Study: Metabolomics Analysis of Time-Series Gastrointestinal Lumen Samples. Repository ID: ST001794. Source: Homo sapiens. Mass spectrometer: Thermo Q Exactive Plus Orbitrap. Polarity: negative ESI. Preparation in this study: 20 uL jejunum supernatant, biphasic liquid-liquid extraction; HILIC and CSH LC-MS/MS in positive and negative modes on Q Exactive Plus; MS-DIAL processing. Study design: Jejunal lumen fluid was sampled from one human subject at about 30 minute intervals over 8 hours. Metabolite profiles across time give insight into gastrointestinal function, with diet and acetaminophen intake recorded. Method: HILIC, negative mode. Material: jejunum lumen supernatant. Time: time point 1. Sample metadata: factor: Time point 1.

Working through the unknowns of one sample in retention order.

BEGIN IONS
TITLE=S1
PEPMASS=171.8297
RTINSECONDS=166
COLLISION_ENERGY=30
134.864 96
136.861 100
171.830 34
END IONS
Likely inorganic or metal-containing ion. A better scan would help confirm this. Estimated probability 0.78.

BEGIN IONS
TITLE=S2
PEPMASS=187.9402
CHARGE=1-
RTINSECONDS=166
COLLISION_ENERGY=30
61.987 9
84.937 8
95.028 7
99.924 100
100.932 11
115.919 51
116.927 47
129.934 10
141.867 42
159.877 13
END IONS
Likely inorganic or metal-containing ion. Estimated probability 0.80.

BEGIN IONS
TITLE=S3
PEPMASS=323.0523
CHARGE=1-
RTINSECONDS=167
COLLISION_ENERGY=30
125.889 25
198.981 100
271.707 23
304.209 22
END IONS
Likely inorganic or metal-containing ion. Estimated probability 0.65.

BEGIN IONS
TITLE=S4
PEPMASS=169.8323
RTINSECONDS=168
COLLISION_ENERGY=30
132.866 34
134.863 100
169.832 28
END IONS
Likely inorganic or metal-containing ion. A better scan would help confirm this. Estimated probability 0.78.

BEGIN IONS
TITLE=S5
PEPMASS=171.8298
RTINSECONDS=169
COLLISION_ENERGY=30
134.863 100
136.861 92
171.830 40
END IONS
Likely inorganic or metal-containing ion. A better scan would help confirm this. Estimated probability 0.78.

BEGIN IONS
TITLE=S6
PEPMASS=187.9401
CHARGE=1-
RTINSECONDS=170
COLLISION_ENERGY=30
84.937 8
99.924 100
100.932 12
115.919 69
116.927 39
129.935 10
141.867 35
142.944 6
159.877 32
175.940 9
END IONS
Likely inorganic or metal-containing ion. Estimated probability 0.80.

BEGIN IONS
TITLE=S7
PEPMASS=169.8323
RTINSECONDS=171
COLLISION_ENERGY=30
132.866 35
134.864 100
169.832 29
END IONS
Likely inorganic or metal-containing ion. A better scan would help confirm this. Estimated probability 0.78.

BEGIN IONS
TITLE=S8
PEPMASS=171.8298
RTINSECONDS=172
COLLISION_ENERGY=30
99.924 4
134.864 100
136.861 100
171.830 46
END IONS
Likely inorganic or metal-containing ion. A better scan would help confirm this. Estimated probability 0.78.

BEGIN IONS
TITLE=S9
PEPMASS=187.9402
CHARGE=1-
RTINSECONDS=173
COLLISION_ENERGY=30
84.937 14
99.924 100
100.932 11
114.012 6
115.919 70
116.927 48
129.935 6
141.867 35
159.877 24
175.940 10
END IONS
Likely inorganic or metal-containing ion. Estimated probability 0.80.

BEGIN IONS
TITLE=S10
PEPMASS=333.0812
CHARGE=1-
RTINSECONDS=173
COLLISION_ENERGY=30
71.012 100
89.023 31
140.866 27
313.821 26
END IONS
Ion formula probably C13H17O10-. Estimated probability 0.64.
Assigned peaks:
- 71.012 C3H3O2-
- 89.023 C3H5O3-

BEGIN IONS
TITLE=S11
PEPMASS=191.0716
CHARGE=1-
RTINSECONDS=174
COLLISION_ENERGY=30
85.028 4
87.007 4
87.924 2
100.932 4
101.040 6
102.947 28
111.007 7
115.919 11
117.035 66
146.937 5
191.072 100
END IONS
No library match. No confident formula.

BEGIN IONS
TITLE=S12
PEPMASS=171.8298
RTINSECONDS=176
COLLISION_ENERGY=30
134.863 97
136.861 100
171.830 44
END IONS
Likely inorganic or metal-containing ion. A better scan would help confirm this. Estimated probability 0.78.

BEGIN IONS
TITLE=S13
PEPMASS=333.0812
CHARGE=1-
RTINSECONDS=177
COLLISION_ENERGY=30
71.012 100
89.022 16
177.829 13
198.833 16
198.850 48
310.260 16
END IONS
Ion formula probably C13H17O10-. Another ion of the same compound would help confirm this. Much of the strong signal is not assigned to this ion.

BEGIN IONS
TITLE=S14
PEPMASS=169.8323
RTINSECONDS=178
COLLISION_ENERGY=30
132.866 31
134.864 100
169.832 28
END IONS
Likely inorganic or metal-containing ion. A better scan would help confirm this. Estimated probability 0.78.

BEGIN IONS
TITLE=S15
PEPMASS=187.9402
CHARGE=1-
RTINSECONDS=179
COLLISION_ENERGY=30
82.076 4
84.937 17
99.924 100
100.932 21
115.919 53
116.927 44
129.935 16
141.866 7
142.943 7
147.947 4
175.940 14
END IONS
Likely inorganic or metal-containing ion. Estimated probability 0.80.

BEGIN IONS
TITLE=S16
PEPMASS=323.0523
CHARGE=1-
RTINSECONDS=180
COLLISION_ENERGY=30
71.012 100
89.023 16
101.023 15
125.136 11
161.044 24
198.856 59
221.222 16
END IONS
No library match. No confident formula.

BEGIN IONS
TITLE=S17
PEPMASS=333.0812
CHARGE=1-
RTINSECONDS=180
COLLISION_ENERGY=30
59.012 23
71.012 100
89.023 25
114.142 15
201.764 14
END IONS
Ion formula probably C13H17O10-. Estimated probability 0.63.
Assigned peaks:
- 59.012 C2H3O2-
- 71.012 C3H3O2-
- 89.023 C3H5O3-

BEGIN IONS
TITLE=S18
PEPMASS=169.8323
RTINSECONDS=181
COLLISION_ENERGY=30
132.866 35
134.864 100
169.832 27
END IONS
Likely inorganic or metal-containing ion. A better scan would help confirm this. Estimated probability 0.78.

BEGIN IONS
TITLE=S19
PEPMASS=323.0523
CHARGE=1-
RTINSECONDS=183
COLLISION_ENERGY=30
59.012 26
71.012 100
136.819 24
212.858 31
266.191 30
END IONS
Ion formula probably C12H16ClO8-. Another ion of the same compound would help confirm this.

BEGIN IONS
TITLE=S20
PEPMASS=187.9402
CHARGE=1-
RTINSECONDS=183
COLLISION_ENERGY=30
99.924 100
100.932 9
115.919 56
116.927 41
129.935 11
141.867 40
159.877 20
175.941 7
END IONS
Likely inorganic or metal-containing ion. Estimated probability 0.80.

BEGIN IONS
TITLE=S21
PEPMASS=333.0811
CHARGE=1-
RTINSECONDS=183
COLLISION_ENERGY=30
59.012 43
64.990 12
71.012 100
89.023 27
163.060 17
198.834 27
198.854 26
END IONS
Ion formula probably C13H17O10-. Another ion of the same compound would help confirm this. Much of the strong signal is not assigned to this ion.

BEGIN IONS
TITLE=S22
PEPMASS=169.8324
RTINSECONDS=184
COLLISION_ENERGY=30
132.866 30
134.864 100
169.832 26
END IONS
Likely inorganic or metal-containing ion. A better scan would help confirm this. Estimated probability 0.78.

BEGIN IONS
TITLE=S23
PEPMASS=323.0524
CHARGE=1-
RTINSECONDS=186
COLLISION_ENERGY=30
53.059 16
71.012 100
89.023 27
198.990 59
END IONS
Ion formula probably C12H16ClO8-. Another ion of the same compound would help confirm this. Estimated probability 0.80.
Assigned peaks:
- 71.012 C3H3O2-
- 89.023 C3H5O3-

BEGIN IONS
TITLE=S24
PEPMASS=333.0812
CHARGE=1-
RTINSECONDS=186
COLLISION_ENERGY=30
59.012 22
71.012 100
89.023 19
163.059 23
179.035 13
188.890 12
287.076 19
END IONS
Ion formula probably C13H17O10-. Much of the strong signal is not assigned to this ion.

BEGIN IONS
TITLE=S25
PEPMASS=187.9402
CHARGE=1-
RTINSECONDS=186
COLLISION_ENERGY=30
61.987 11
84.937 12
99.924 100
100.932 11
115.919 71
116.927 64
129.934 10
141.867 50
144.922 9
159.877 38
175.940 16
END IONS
Likely inorganic or metal-containing ion. Estimated probability 0.80.

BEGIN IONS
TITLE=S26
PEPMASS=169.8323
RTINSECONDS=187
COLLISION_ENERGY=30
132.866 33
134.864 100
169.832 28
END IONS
Likely inorganic or metal-containing ion. A better scan would help confirm this. Estimated probability 0.78.

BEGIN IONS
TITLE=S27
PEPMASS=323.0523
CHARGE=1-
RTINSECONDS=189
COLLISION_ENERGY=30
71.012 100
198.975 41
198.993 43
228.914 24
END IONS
Ion formula probably C12H16ClO8-. Another ion of the same compound would help confirm this. Much of the strong signal is not assigned to this ion.

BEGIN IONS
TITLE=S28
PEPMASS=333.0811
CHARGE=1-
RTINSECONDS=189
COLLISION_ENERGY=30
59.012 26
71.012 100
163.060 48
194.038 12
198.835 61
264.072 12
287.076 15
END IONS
Ion formula probably C13H17O10-. Estimated probability 0.50.
Assigned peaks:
- 59.012 C2H3O2-
- 71.012 C3H3O2-
- 163.060 C6H11O5-
- 287.076 C12H15O8- loss of CH2O2

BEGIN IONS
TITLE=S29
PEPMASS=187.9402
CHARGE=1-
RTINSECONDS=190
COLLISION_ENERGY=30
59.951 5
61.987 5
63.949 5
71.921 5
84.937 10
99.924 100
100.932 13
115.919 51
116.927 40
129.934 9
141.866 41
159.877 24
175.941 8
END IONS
Likely inorganic or metal-containing ion. Estimated probability 0.80.
